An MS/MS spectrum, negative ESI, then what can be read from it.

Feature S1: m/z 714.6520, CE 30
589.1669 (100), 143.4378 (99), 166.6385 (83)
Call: Ion formula probably C43H86NO6-. What was isolated is the M+2 isotope of that ion. RT 1122 s.

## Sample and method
Sample origin: Caenorhabditis elegans
Mass spectrometer: Thermo Orbitrap ID-X Tribrid
Preparation in this study: ~5,000 day 1 adult worms, Folch extraction with LipidSplash standards; reversed phase C18 UHPLC (Accucore), Orbitrap ID-X, positive and negative ESI, data-dependent MS2.
Material: whole worms (day 1 adults)
Genotype: wild type
Medium: NGM plates with OP50, 51 mM NaCl
Method: negative mode lipidomics, C18
Time: day 1 adult
Data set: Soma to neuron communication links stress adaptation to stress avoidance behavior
